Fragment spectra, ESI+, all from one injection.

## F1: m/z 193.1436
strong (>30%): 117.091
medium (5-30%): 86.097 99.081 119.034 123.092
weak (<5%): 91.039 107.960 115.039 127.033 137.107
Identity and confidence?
C9H21O4+; most likely C9H20O4 as [M+H]+. No structure assigned. Likely class: Organooxygen compounds. This scan alone may not settle the call. RT = 1.8 min.
Assigned peaks: 99.081 C6H11O+ loss of C3H10O3; 117.091 C6H13O2+ loss of C3H8O2

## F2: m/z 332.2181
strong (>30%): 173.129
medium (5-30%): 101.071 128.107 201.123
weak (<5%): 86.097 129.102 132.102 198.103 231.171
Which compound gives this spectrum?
C15H30N3O5+; most likely C15H29N3O5 as [M+H]+. No structure assigned. Likely class: Carboxylic acids and derivatives. RT = 1.8 min.
Ranked candidates for C15H29N3O5 [M+H]+: Thr-Val-Leu, CC(C)CC(NC(=O)C(NC(=O)C(N)C(C)O)C(C)C)C(=O)O, p=21%; Thr-Val-Ile, CCC(C)C(NC(=O)C(NC(=O)C(N)C(C)O)C(C)C)C(=O)O, p=9%; something else, p=70%
Assigned peaks: 101.071 C4H9N2O+; 128.107 C7H14NO+; 129.102 C6H13N2O+; 173.129 C8H17N2O2+; 201.123 C9H17N2O3+

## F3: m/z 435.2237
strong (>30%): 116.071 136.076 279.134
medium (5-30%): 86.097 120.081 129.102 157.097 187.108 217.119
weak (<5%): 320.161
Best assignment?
C21H31N4O6+; most likely C21H30N4O6 as [M+H]+. No structure assigned. RT = 1.9 min.
Ranked candidates for C21H30N4O6 [M+H]+: CCC(C)C(NC(N)=O)C(=O)NC(Cc1ccc(O)cc1)C(=O)N1CCCC1C(=O)O (in silico), p=8%; CC(C)C(NC(=O)CN)C(=O)NC(Cc1ccc(O)cc1)C(=O)N1CCCC1C(=O)O (in silico), p=4%; something else, p=88%
Assigned peaks: 86.097 C5H12N+; 116.071 C5H10NO2+; 120.081 C8H10N+; 129.102 C6H13N2O+; 136.076 C8H10NO+; 157.097 C7H13N2O2+; 187.108 C8H15N2O3+; 217.119 C9H17N2O4+; 279.134 C14H19N2O4+; 320.161 C16H22N3O4+

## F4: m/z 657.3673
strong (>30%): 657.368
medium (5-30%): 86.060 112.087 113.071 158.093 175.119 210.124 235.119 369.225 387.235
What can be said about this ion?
Low-mass fragments fit 113.071 C5H9N2O+, 86.060 C4H8NO+. No confident formula. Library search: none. RT = 1.7 min

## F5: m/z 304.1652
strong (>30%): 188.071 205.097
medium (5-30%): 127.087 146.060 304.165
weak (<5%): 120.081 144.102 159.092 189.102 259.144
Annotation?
Tentatively Val-trp, CC(C)C(N)C(=O)NC(Cc1c[nH]c2ccccc12)C(=O)O or a related isomer (C16H21N3O3, [M+H]+). Likely class: Carboxylic acids and derivatives. RT = 2.0 min.
Ranked candidates for C16H21N3O3 [M+H]+: Val-trp, CC(C)C(N)C(=O)NC(Cc1c[nH]c2ccccc12)C(=O)O, p=62%; 2-(2-aminopentanoylamino)-3-(1H-indol-3-yl)propanoic acid, CCCC(N)C(=O)NC(Cc1c[nH]c2ccccc12)C(=O)O, p=5%; NCCCCC(=O)NC(Cc1c[nH]c2ccccc12)C(=O)O (in silico), p=3%; something else, p=30%
Assigned peaks: 120.081 C8H10N+; 127.087 C6H11N2O+; 146.060 C9H8NO+; 159.092 C10H11N2+; 188.071 C11H10NO2+; 205.097 C11H13N2O2+ loss of C5H9NO; 304.165 precursor

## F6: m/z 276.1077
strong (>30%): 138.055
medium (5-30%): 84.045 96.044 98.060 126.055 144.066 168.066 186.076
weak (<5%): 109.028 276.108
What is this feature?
[M+H-H2O]+ of C11H19NO8, probably N-Acetylmuramic Acid, CC(=O)NC1C(O)OC(CO)C(O)C1OC(C)C(=O)O. Likely class: Organooxygen compounds. RT = 1.8 min.
Ranked candidates: N-Acetylmuramic Acid, CC(=O)NC1C(O)OC(CO)C(O)C1OC(C)C(=O)O as [M+H-H2O]+, p=77%; CC(O)=NC1C2OCC(O2)C(O)C1OC(C)C(=O)O as [M+H]+, p=13%; something else, p=10%
Assigned peaks: 84.045 C4H6NO+; 96.044 C5H6NO+; 98.060 C5H8NO+; 126.055 C6H8NO2+; 138.055 C7H8NO2+; 144.066 C6H10NO3+; 168.066 C8H10NO3+; 186.076 C8H12NO4+ loss of C3H6O3; 276.108 precursor

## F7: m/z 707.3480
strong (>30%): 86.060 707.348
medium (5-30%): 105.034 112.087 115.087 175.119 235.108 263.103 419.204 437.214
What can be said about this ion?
Low-mass fragments fit 115.087 C5H11N2O+, 86.060 C4H8NO+. No confident formula. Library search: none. RT = 1.9 min

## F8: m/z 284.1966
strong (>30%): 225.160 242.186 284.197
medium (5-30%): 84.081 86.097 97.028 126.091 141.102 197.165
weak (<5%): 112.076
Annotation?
C14H26N3O3+; most likely C14H25N3O3 as [M+H]+. No structure assigned. RT = 2.0 min.
Ranked candidates for C14H25N3O3 [M+H]+: CC(=O)NCCCCC1NC(=O)C(CC(C)C)NC1=O (in silico), p=13%; something else, p=87%
Assigned peaks: 84.081 C5H10N+; 86.097 C5H12N+; 97.028 C5H5O2+; 112.076 C6H10NO+; 126.091 C7H12NO+; 141.102 C7H13N2O+; 197.165 C11H21N2O+ loss of C3H5NO2; 225.160 C12H21N2O2+ loss of C2H5NO; 242.186 C12H24N3O2+ loss of C2H2O; 284.197 precursor

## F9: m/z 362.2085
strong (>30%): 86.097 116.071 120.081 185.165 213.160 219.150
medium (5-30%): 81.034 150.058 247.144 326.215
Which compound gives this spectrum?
Tentatively Leu-Val-Met, CSCCC(NC(=O)C(NC(=O)C(N)CC(C)C)C(C)C)C(=O)O or a related isomer (C16H31N3O4S, [M+H]+). RT = 2.0 min.
Assigned peaks: 81.034 C5H5O+; 86.097 C5H12N+; 116.071 C5H10NO2+; 120.081 C8H10N+; 150.058 C5H12NO2S+; 185.165 C10H21N2O+; 213.160 C11H21N2O2+; 219.150 C13H19N2O+; 247.144 C14H19N2O2+

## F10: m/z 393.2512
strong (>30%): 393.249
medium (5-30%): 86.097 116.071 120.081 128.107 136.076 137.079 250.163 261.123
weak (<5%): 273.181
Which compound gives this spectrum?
Ion formula probably C20H33N4O4+. This scan alone may not settle the call. RT = 1.9 min.
Ranked candidates for C20H29N3O4 [M+NH4]+: Leu-Phe-Pro, CC(C)CC(N)C(=O)NC(Cc1ccccc1)C(=O)N1CCCC1C(=O)O, p=7%; Ile-Phe-Pro, CCC(C)C(N)C(=O)NC(Cc1ccccc1)C(=O)N1CCCC1C(=O)O, p=4%; something else, p=89%
Assigned peaks: 86.097 C5H12N+; 116.071 C5H10NO2+; 120.081 C8H10N+; 128.107 C7H14NO+; 136.076 C8H10NO+; 261.123 C14H17N2O3+; 273.181 C13H25N2O4+; 393.249 precursor

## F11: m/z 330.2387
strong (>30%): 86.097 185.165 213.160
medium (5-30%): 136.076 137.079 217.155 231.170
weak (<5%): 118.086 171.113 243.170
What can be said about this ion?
Tentatively Ile-Val-Val, CCC(C)C(N)C(=O)NC(C(=O)NC(C(=O)O)C(C)C)C(C)C or a related isomer (C16H31N3O4, [M+H]+). Likely class: Polypeptides. RT = 2.0 min.
Ranked candidates for C16H31N3O4 [M+H]+: Ile-Val-Val, CCC(C)C(N)C(=O)NC(C(=O)NC(C(=O)O)C(C)C)C(C)C, p=22%; Leu-Val-Val, CC(C)CC(N)C(=O)NC(C(=O)NC(C(=O)O)C(C)C)C(C)C, p=19%; Val-Leu-Val, CC(C)CC(NC(=O)C(N)C(C)C)C(=O)NC(C(=O)O)C(C)C, p=3%; something else, p=56%
Assigned peaks: 86.097 C5H12N+; 136.076 C8H10NO+; 171.113 C8H15N2O2+; 185.165 C10H21N2O+; 213.160 C11H21N2O2+; 217.155 C10H21N2O3+; 231.170 C11H23N2O3+ loss of C5H9NO

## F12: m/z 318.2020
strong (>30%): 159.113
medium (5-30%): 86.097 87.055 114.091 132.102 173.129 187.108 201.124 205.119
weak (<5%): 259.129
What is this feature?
C14H28N3O5+; most likely C14H27N3O5 as [M+H]+. No structure assigned. Likely class: Carboxylic acids and derivatives. RT = 1.8 min.
Ranked candidates for C14H27N3O5 [M+H]+: Ser-Val-Leu, CC(C)CC(NC(=O)C(NC(=O)C(N)CO)C(C)C)C(=O)O, p=25%; Ser-Val-Ile, CCC(C)C(NC(=O)C(NC(=O)C(N)CO)C(C)C)C(=O)O, p=12%; something else, p=63%
Assigned peaks: 86.097 C5H12N+; 87.055 C3H7N2O+; 114.091 C6H12NO+; 132.102 C6H14NO2+; 159.113 C7H15N2O2+; 173.129 C8H17N2O2+; 187.108 C8H15N2O3+; 201.124 C9H17N2O3+; 205.119 C8H17N2O4+; 259.129 C11H19N2O5+ loss of C3H9N

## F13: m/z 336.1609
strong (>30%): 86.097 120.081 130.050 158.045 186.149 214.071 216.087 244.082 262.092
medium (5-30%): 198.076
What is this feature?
Low-mass fragments fit 130.050 C5H8NO3+, 120.081 C8H10N+, 86.097 C5H12N+. Possible markers: 120.081 (phenylalanine immonium), 86.097 (leucine or isoleucine immonium). No confident formula. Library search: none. RT = 1.9 min

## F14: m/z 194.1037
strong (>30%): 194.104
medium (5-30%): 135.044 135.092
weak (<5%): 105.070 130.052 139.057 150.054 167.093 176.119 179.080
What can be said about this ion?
Losses from the precursor: HCN to 167.093. Low-mass fragments fit 135.092 C8H11N2+. No confident formula. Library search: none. RT = 1.8 min

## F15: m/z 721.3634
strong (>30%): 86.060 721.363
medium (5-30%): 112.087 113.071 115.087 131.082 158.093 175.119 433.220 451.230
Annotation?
Low-mass fragments fit 131.082 C5H11N2O2+, 115.087 C5H11N2O+, 113.071 C5H9N2O+, 86.060 C4H8NO+. No confident formula. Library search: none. RT = 1.9 min

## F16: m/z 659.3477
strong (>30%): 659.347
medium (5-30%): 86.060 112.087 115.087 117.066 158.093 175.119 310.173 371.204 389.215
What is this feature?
Low-mass fragments fit 117.066 C4H9N2O2+, 115.087 C5H11N2O+, 86.060 C4H8NO+. No confident formula. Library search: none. RT = 1.8 min

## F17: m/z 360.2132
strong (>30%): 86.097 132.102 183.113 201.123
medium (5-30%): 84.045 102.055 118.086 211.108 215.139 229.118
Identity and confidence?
Tentatively Glu-Val-Leu, CC(C)CC(NC(=O)C(NC(=O)C(N)CCC(=O)O)C(C)C)C(=O)O or a related isomer (C16H29N3O6, [M+H]+). RT = 1.8 min.
Ranked candidates for C16H29N3O6 [M+H]+: Glu-Val-Leu, CC(C)CC(NC(=O)C(NC(=O)C(N)CCC(=O)O)C(C)C)C(=O)O, p=36%; Glu-Val-Ile, CCC(C)C(NC(=O)C(NC(=O)C(N)CCC(=O)O)C(C)C)C(=O)O, p=5%; something else, p=59%
Assigned peaks: 84.045 C4H6NO+; 86.097 C5H12N+; 102.055 C4H8NO2+; 118.086 C5H12NO2+; 132.102 C6H14NO2+; 183.113 C9H15N2O2+; 201.123 C9H17N2O3+; 211.108 C10H15N2O3+; 215.139 C10H19N2O3+; 229.118 C10H17N2O4+

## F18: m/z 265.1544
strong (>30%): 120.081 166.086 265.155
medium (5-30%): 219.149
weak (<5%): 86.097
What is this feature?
Tentatively 2-(5-aminopentanoylamino)-3-phenylpropanoic acid, NCCCCC(=O)NC(Cc1ccccc1)C(=O)O or a related isomer (C14H20N2O3, [M+H]+). Likely class: Carboxylic acids and derivatives. RT = 1.8 min.
Ranked candidates for C14H20N2O3 [M+H]+: 2-(5-aminopentanoylamino)-3-phenylpropanoic acid, NCCCCC(=O)NC(Cc1ccccc1)C(=O)O, p=24%; 2-(4-aminopentanoylamino)-3-phenylpropanoic acid, CC(N)CCC(=O)NC(Cc1ccccc1)C(=O)O, p=11%; 2-[(4-amino-2-methylbutanoyl)amino]-3-phenylpropanoic acid, CC(CCN)C(=O)NC(Cc1ccccc1)C(=O)O, p=4%; something else, p=61%
Assigned peaks: 120.081 C8H10N+; 166.086 C9H12NO2+ loss of C5H9NO; 219.149 C13H19N2O+ loss of CH2O2; 265.155 precursor

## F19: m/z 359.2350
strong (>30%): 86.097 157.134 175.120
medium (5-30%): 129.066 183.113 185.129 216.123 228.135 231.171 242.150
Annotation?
Low-mass fragments fit 129.066 C5H9N2O2+, 86.097 C5H12N+. Possible markers: 86.097 (leucine or isoleucine immonium). Ranked ion formulas (unconfirmed): C18H35N2O3S+ 0.17; C21H31N2O3+ 0.15. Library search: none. RT = 1.9 min

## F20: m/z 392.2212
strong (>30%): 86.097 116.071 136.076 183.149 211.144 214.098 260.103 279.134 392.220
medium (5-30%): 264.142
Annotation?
Ion formula probably C17H34N3O5S+. This scan alone may not settle the call. RT = 2.1 min.
Assigned peaks: 86.097 C5H12N+; 116.071 C5H10NO2+; 136.076 C8H10NO+; 183.149 C10H19N2O+; 211.144 C11H19N2O2+; 214.098 C12H12N3O+; 264.142 C15H22NOS+; 392.220 precursor

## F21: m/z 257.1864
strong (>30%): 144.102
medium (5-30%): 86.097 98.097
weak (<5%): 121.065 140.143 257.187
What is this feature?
C13H25N2O3+; most likely C13H24N2O3 as [M+H]+. No structure assigned. Likely class: Carboxylic acids and derivatives. RT = 1.9 min.
Ranked candidates for C13H24N2O3 [M+H]+: 1-(2-amino-4-methylpentanoyl)azepane-2-carboxylic acid, CC(C)CC(N)C(=O)N1CCCCCC1C(=O)O, p=10%; something else, p=90%
Assigned peaks: 86.097 C5H12N+; 98.097 C6H12N+; 121.065 C8H9O+; 144.102 C7H14NO2+; 257.187 precursor

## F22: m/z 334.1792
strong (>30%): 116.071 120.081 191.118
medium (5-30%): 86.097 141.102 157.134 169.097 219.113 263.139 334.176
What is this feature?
Ion formula probably C14H28N3O4S+. The call may need more than this one scan. RT = 1.9 min.
Assigned peaks: 86.097 C5H12N+; 116.071 C5H10NO2+; 120.081 C8H10N+; 141.102 C7H13N2O+; 157.134 C8H17N2O+; 169.097 C8H13N2O2+; 191.118 C11H15N2O+; 219.113 C12H15N2O2+; 334.176 precursor

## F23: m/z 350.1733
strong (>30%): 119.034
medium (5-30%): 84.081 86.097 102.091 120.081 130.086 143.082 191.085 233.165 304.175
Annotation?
Low-mass fragments fit 143.082 C6H11N2O2+, 120.081 C8H10N+, 86.097 C5H12N+, 84.081 C5H10N+. Possible markers: 120.081 (phenylalanine immonium), 86.097 (leucine or isoleucine immonium). No confident formula. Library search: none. RT = 2.0 min

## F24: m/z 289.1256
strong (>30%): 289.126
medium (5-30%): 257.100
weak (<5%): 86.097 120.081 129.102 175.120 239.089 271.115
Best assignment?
Losses from the precursor: CH4O to 257.100. Low-mass fragments fit 120.081 C8H10N+, 86.097 C5H12N+. Possible markers: 86.097 (leucine or isoleucine immonium). No confident formula. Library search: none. RT = 2.0 min

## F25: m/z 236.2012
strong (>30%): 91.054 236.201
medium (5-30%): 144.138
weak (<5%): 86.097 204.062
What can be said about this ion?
C15H26NO+; most likely C15H25NO as [M+H]+. No structure assigned. Likely class: Benzene and substituted derivatives. RT = 2.0 min.
Assigned peaks: 91.054 C7H7+; 144.138 C8H18NO+ loss of C7H8; 236.201 precursor

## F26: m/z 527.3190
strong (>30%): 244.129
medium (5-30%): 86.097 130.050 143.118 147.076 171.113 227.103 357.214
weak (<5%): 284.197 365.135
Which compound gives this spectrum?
C24H43N6O7+; most likely C24H42N6O7 as [M+H]+. No structure assigned. Likely class: Polypeptides. RT = 1.9 min.
Assigned peaks: 86.097 C5H12N+; 130.050 C5H8NO3+; 143.118 C7H15N2O+; 147.076 C5H11N2O3+; 171.113 C8H15N2O2+; 244.129 C10H18N3O4+; 357.214 C16H29N4O5+

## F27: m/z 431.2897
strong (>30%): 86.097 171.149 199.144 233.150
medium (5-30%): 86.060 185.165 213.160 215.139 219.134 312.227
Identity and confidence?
C20H39N4O6+; most likely C20H38N4O6 as [M+H]+. No structure assigned. RT = 1.8 min.
Ranked candidates for C20H38N4O6 [M+H]+: CC(C)CC(NC(=O)C(NC(=O)C(N)C(C)C)C(C)C)C(=O)NC(C(=O)O)C(C)O (in silico), p=8%; CCC(C)C(NC(=O)C(NC(=O)C(N)C(C)C)C(C)C)C(=O)NC(C(=O)O)C(C)O (in silico), p=5%; something else, p=87%
Assigned peaks: 86.060 C4H8NO+; 86.097 C5H12N+; 171.149 C9H19N2O+; 185.165 C10H21N2O+; 199.144 C10H19N2O2+; 213.160 C11H21N2O2+; 215.139 C10H19N2O3+; 219.134 C9H19N2O4+; 233.150 C10H21N2O4+; 312.227 C16H30N3O3+

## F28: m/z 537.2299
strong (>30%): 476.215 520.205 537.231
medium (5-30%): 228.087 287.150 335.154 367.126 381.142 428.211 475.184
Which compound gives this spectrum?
Losses from the precursor: NH3 to 520.205. No confident formula. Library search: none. RT = 2.0 min

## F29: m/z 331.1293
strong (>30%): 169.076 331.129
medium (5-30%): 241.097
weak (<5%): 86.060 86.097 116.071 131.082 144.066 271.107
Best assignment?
Losses from the precursor: C6H10O5 to 169.076. Ranked ion formulas (unconfirmed): C17H19N2O5+ 0.54. Top candidate: [M+H]+ of C17H18N2O5. Under C17H19N2O5+: peaks explained: 241.097 C14H13N2O2+, 169.076 C11H9N2+, 86.097 C5H12N+. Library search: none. RT = 1.7 min

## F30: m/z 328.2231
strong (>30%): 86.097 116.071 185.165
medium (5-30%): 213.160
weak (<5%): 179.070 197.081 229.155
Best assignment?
Tentatively Leu-Val-Pro, CC(C)CC(N)C(=O)NC(C(=O)N1CCCC1C(=O)O)C(C)C or a related isomer (C16H29N3O4, [M+H]+). Likely class: Carboxylic acids and derivatives. RT = 1.8 min.
Ranked candidates for C16H29N3O4 [M+H]+: Ile-Val-Pro, CCC(C)C(N)C(=O)NC(C(=O)N1CCCC1C(=O)O)C(C)C, p=10%; Val-Ile-Pro, CCC(C)C(NC(=O)C(N)C(C)C)C(=O)N1CCCC1C(=O)O, p=8%; Leu-Val-Pro, CC(C)CC(N)C(=O)NC(C(=O)N1CCCC1C(=O)O)C(C)C, p=6%; Val-Leu-Pro, CC(C)CC(NC(=O)C(N)C(C)C)C(=O)N1CCCC1C(=O)O, p=4%; something else, p=72%
Assigned peaks: 86.097 C5H12N+; 116.071 C5H10NO2+; 185.165 C10H21N2O+; 213.160 C11H21N2O2+

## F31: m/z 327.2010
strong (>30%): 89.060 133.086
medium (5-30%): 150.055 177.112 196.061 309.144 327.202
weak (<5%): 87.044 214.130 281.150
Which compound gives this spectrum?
[M+H]+ of C14H30O8, probably heptaethylene glycol, OCCOCCOCCOCCOCCOCCOCCO. Likely class: Organooxygen compounds. RT = 1.8 min.
Ranked candidates for C14H30O8 [M+H]+: heptaethylene glycol, OCCOCCOCCOCCOCCOCCOCCO, p=83%; something else, p=17%
Assigned peaks: 89.060 C4H9O2+ (*CCOCCO); 133.086 C6H13O3+ (*CCOCCOCCO); 177.112 C8H17O4+ (*CCOCCOCCOCCO); 327.202 precursor

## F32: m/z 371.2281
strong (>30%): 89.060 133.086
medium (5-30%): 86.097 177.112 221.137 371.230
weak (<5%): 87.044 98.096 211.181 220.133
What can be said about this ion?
[M+H]+ of C16H34O9, probably Octaethylene glycol, OCCOCCOCCOCCOCCOCCOCCOCCO. Likely class: Organooxygen compounds. RT = 2.0 min.
Ranked candidates for C16H34O9 [M+H]+: Octaethylene glycol, OCCOCCOCCOCCOCCOCCOCCOCCO, p=90%; something else, p=10%
Assigned peaks: 87.044 C4H7O2+; 89.060 C4H9O2+ (*CCOCCO); 133.086 C6H13O3+ (*CCOCCOCCO); 177.112 C8H17O4+ (*CCOCCOCCOCCO); 371.230 precursor

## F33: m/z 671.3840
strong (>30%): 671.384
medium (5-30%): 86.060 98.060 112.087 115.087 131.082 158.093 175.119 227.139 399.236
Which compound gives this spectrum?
Low-mass fragments fit 131.082 C5H11N2O2+, 115.087 C5H11N2O+, 86.060 C4H8NO+. No confident formula. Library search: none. RT = 1.7 min

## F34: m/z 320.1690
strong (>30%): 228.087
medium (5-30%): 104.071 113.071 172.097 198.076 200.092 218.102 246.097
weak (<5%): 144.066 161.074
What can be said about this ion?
C14H26NO7+; most likely C14H25NO7 as [M+H]+. No structure assigned. Much of the strong signal is not assigned to this ion. RT = 2.0 min

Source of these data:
Sample origin: Amycolatopsis
Instrument: Q-Exactive
Preparation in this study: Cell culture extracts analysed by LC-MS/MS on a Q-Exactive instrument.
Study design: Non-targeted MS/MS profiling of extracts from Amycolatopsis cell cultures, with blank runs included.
Material: cell culture extract
Method: Q-Exactive LC-MS/MS
Project: Amycolatopsis Extracts
